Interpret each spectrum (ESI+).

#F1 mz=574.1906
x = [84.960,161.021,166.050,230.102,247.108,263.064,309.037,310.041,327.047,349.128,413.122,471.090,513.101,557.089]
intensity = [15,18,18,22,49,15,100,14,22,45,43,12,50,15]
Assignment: Formula: undetermined. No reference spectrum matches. RT = 128 s

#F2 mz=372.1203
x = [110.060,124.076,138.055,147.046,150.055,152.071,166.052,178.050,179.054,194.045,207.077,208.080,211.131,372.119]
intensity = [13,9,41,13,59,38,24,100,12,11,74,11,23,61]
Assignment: Fragments with one fitting formula: 152.071 C8H10NO2+, 124.076 C7H10NO+, 110.060 C6H8NO+. Formula: undetermined. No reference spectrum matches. RT = 152 s

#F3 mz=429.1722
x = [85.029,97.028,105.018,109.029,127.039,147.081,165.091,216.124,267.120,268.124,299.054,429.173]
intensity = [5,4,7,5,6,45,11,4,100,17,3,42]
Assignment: Neutral losses: C6H10O5 to 267.120. Fragments with one fitting formula: 105.018 C3H5O4+, 85.029 C4H5O2+. Formula: undetermined. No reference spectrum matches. RT = 153 s

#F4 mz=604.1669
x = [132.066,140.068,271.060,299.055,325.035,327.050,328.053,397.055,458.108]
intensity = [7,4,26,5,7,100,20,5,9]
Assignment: Best ion formula, uncertain: C28H30NO14+. Estimated probability 0.66. RT = 157 s

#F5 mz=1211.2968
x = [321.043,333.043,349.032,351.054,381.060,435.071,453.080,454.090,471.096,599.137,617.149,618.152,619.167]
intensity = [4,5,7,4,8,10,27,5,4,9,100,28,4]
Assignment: Ion formula C54H60NaO30+; adduct and structure open. Some main peaks are unassigned, so the spectrum may be mixed. RT = 167 s

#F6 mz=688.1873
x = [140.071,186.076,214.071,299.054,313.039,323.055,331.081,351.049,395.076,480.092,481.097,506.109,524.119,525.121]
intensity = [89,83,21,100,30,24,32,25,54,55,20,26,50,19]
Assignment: Tentative formulas, best first: C32H34NO16+ (96% of fragment height). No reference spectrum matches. RT = 171 s

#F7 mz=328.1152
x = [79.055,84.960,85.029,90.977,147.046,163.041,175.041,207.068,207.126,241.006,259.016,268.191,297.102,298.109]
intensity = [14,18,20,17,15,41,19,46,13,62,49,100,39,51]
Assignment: Fragments with one fitting formula: 85.029 C4H5O2+. Formula: undetermined. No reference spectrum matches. RT = 190 s

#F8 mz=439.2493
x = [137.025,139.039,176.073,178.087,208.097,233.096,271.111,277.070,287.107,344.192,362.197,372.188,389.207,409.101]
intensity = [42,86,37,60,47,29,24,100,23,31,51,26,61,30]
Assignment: Formula: undetermined. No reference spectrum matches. RT = 195 s

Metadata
Species: Zea mays
MS platform: Q-Exactive
Study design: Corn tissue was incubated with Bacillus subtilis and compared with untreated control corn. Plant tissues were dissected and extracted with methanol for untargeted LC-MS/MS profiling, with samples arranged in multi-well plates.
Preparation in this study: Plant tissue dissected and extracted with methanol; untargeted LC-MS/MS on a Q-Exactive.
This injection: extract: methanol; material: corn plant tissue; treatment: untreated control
Project: Corn-Bacillus Interaction V
MassIVE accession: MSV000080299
